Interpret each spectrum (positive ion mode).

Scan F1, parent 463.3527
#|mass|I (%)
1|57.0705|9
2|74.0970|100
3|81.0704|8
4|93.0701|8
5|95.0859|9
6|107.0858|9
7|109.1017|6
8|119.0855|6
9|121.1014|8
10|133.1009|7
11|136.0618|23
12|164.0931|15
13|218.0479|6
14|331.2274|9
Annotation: Small ions: 107.0858 C8H11+, 74.0970 C4H12N+. Formula candidates: C27H47N2O4+ (74% of fragment height). Top candidate: [M+H]+ of C27H46N2O4. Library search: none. Retention time: 445 s.

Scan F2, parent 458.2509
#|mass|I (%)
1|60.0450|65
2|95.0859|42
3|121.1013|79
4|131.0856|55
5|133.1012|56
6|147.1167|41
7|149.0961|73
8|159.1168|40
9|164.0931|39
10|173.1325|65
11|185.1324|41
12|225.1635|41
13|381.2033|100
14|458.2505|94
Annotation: Tentative composition C24H37NNaO6+. Another ion of the same compound would help confirm this. Confidence 0.58. Retention time: 437 s.

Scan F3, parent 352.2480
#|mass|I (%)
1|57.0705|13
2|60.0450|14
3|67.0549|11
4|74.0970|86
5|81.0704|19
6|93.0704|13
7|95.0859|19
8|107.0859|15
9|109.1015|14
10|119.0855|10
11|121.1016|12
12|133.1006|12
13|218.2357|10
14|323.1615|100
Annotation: Composition C20H34NO4+; not identified further. Confidence 0.99. Retention time: 436 s.

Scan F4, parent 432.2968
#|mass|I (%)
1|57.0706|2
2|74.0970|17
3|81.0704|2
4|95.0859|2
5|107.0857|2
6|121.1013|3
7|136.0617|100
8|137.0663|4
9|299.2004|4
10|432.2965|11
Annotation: C23H38N5O3+; most likely C23H37N5O3 as [M+H]+. No structure assigned. Confidence 0.88. Retention time: 418 s.
Structure candidates for C23H37N5O3 [M+H]+, most likely first: 15% O=C(O)CCCCCCCCCCCCCCCCC(=O)Nc1ncnc2nc[nH]c12 (in silico); 85% something else

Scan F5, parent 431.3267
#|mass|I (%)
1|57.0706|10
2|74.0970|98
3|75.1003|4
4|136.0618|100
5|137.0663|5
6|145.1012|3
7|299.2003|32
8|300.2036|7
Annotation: Small ions: 74.0970 C4H12N+. Formula: undetermined. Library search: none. Retention time: 416 s.

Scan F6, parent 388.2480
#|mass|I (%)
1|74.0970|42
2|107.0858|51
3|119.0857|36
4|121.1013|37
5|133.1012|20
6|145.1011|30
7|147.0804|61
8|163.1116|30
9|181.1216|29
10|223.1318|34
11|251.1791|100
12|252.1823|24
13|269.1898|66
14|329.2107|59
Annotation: Tentative composition C23H34NO4+. Confidence 0.82. Retention time: 440 s.

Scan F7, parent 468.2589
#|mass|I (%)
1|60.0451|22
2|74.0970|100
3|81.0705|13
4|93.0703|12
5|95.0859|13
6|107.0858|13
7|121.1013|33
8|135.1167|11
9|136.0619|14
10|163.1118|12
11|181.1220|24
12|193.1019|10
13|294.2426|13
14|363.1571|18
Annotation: Tentative composition C24H38NO8+. Another ion of the same compound would help confirm this. Confidence 0.72. Retention time: 423 s.

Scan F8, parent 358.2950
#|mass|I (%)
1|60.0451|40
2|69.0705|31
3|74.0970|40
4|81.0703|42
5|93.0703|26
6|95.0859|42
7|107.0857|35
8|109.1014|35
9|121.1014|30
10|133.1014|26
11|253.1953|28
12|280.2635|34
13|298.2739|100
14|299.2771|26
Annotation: Losses from the precursor: C2H4O2 to 298.2739. Tentative composition C20H40NO4+. Confidence 0.70. Retention time: 425 s.

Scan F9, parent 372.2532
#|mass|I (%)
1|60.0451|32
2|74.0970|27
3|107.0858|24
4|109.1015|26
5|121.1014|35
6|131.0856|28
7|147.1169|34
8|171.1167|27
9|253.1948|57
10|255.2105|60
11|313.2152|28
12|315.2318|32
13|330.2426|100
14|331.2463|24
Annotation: Losses from the precursor: C2H2O to 330.2426. Tentative composition C23H34NO3+. Confidence 0.60. Retention time: 415 s.
Structure candidates for C23H33NO3 [M+H]+, most likely first: 15% CC(=O)OC1CCC2(C)C(=CCC3C2CCC2(C)C(C(C)=NO)=CCC32)C1; 13% CC(=O)OC1CCC2(C)C(=CCC3C2CCC2(C)C3CC3ON=C(C)C32)C1; 7% CC(=O)C12N=C(C)OC1CC1C3CC=C4CC(O)CCC4(C)C3CCC12C; 3% CC(=O)NC1=CCC2C3CC=C4CC(OC(C)=O)CCC4(C)C3CCC12C; 62% something else

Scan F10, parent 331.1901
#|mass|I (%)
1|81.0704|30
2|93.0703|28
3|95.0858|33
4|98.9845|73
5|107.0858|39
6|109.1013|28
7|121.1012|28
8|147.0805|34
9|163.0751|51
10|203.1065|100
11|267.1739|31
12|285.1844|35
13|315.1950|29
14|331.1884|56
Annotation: Losses from the precursor: CH2O2 to 285.1844, CH2O2 + H2O to 267.1739. Small ions: 107.0858 C8H11+, 95.0858 C7H11+, 81.0704 C6H9+. Formula: undetermined. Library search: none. Retention time: 433 s.

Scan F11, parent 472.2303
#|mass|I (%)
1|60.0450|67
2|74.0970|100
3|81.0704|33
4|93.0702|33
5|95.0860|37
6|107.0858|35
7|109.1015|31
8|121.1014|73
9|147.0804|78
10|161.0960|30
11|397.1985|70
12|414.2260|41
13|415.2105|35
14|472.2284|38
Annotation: Losses from the precursor: C2H5NO2 to 397.1985. Tentative composition C24H35NNaO7+. Another ion of the same compound would help confirm this. Confidence 0.77. Retention time: 426 s.

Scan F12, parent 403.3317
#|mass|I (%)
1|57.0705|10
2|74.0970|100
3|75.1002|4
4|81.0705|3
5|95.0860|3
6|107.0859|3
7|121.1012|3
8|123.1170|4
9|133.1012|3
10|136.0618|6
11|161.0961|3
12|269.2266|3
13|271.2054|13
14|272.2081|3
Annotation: Small ions: 74.0970 C4H12N+. Formula candidates: C25H43N2O2+ (73% of fragment height). Top candidate: [M+H]+ of C25H42N2O2. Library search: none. Retention time: 444 s.

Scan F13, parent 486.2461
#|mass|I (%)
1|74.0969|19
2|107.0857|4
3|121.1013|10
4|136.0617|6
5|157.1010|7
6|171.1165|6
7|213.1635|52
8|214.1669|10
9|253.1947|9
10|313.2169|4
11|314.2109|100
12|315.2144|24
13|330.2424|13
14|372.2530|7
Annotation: Small ions: 74.0969 C4H12N+. Formula: undetermined. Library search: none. Retention time: 436 s.

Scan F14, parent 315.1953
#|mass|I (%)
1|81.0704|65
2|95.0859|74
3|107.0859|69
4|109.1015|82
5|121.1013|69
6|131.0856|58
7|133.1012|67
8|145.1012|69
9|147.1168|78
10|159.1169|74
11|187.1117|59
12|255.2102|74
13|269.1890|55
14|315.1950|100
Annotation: [M+H]+ of C20H26O3; a weak lead is CC(C)c1ccc2c(c1)C(=O)CC1C(C)(C(=O)O)CCCC21C or something close to it. Confidence 0.52. Retention time: 424 s.
Structure candidates for C20H26O3 [M+H]+, most likely first: 13% CC(C)c1ccc2c(c1)C(=O)CC1C(C)(C(=O)O)CCCC21C; 5% CC(C)c1ccc2c(c1)C(=O)CC1C(C)(OC=O)CCCC21C; 5% C=C(CO)c1ccc2c(c1)CCC1C(C)(C(=O)O)CCCC21C; 77% something else

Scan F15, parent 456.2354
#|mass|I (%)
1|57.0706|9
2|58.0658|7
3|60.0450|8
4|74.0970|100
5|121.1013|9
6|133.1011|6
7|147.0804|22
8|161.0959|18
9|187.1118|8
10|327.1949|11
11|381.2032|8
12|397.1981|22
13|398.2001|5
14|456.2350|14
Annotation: Tentative composition C24H35NNaO6+. Another ion of the same compound would help confirm this. Confidence 0.67. Retention time: 420 s.

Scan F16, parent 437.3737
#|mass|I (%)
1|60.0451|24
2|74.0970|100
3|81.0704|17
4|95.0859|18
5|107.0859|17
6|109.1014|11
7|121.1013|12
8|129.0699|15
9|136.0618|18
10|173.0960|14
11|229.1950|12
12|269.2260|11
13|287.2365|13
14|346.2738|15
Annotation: Tentative composition C26H49N2O3+. Another ion of the same compound would help confirm this. Confidence 0.70. Retention time: 445 s.

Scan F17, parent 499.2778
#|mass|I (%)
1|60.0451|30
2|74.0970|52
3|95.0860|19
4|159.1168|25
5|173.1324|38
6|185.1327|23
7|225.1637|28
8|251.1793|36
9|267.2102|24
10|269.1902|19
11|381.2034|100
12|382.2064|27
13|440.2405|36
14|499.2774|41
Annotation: Small ions: 95.0860 C7H11+. Formula: undetermined. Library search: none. Retention time: 415 s.

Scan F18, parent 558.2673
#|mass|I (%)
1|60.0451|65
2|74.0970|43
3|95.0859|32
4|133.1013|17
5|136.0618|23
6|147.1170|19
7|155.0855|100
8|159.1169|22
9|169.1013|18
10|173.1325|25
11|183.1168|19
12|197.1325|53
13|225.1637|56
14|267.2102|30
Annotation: Small ions: 155.0855 C12H11+, 95.0859 C7H11+, 74.0970 C4H12N+. Formula: undetermined. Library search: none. Retention time: 416 s.

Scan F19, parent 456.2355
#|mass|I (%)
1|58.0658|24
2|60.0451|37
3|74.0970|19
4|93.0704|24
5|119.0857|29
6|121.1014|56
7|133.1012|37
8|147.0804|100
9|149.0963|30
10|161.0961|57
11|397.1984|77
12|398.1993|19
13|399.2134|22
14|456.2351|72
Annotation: Tentative composition C24H35NNaO6+. Another ion of the same compound would help confirm this. Confidence 0.72. Retention time: 415 s.

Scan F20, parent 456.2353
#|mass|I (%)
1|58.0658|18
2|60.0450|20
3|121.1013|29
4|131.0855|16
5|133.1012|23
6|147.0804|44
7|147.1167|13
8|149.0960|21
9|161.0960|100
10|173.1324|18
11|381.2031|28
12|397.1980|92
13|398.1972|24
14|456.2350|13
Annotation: Losses from the precursor: C2H5NO2 to 381.2031. Tentative composition C24H35NNaO6+. Another ion of the same compound would help confirm this. Confidence 0.73. Retention time: 437 s.

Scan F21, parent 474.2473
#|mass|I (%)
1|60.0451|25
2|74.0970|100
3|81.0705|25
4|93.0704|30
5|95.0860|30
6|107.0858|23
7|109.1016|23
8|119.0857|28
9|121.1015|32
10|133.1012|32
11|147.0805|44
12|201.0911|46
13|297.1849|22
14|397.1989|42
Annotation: Small ions: 119.0857 C9H11+, 95.0860 C7H11+, 93.0704 C7H9+. Formula: undetermined. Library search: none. Retention time: 436 s.

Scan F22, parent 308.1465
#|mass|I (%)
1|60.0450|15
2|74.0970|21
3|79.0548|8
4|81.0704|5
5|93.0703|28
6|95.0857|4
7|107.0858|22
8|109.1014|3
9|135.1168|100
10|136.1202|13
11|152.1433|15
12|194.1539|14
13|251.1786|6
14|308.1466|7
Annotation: Small ions: 152.1433 C10H18N+, 107.0858 C8H11+, 93.0703 C7H9+. Formula candidates: C20H22NS+ (58% of fragment height). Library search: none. Retention time: 428 s.

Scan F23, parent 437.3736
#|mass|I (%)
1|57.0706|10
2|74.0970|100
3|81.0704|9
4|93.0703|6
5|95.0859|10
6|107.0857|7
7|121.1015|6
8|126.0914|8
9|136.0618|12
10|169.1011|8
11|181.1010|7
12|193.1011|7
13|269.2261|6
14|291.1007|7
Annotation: Tentative composition C26H49N2O3+. Another ion of the same compound would help confirm this. Confidence 0.80. Retention time: 435 s.

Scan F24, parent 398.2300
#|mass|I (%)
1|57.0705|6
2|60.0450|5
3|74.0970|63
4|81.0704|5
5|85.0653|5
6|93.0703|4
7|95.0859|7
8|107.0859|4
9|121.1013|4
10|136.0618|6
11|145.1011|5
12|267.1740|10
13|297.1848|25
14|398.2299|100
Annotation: C22H33NNaO4+; most likely C22H33NO4 as [M+Na]+. No structure assigned. Confidence 0.79. Retention time: 419 s.
Structure candidates for C22H33NO4 [M+Na]+, most likely first: 5% CC1(C(=O)O)CCCC2(C)C1CCC1(C)C3=C(CCC12)CN(CCO)C3=O (in silico); 5% C=C1C2CCC3(C(O)CC4C5(C)CCCC4(C4OCCN4C5O)C3C2)C1O; 90% something else

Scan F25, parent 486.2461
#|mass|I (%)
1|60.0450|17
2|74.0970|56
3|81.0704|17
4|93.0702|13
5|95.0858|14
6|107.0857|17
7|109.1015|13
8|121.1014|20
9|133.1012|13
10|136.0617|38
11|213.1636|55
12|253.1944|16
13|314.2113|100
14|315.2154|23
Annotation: Small ions: 107.0857 C8H11+, 81.0704 C6H9+, 74.0970 C4H12N+. Formula: undetermined. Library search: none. Retention time: 430 s.

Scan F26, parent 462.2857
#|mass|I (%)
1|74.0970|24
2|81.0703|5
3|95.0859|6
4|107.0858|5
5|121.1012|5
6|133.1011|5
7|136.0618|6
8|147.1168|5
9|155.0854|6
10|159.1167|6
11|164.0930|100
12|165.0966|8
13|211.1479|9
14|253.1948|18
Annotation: Tentative composition C26H40NO6+. This scan alone may not settle the call. Retention time: 441 s.

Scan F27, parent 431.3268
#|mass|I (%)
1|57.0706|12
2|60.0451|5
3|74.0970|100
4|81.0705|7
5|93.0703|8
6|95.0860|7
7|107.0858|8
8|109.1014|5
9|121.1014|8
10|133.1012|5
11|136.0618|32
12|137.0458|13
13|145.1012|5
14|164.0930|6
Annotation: Tentative composition C26H43N2O3+. Another ion of the same compound would help confirm this. Confidence 0.68. Retention time: 444 s.

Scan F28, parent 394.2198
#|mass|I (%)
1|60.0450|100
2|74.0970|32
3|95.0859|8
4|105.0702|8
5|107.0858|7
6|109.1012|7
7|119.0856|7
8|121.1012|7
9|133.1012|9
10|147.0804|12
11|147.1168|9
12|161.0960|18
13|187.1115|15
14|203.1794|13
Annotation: Small ions: 161.0960 C11H13O+, 95.0859 C7H11+, 74.0970 C4H12N+. Formula: undetermined. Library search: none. Retention time: 437 s.

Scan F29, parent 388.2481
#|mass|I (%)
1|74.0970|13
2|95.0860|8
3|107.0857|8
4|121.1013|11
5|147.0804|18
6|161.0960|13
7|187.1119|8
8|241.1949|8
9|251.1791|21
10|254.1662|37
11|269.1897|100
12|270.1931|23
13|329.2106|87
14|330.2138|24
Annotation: Tentative composition C23H34NO4+. Confidence 0.82. Retention time: 416 s.

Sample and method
Source given for the study: environmental samples
MS platform: Q Exactive HF
Preparation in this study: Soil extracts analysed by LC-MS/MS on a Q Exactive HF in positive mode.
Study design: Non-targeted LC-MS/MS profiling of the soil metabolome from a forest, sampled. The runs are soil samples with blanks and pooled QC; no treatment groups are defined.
Setting: forest
Material: forest soil
Method: positive mode LC-MS/MS, Q Exactive HF
Project: Tuebingen Forest Soil Meta-Metabolome
Repository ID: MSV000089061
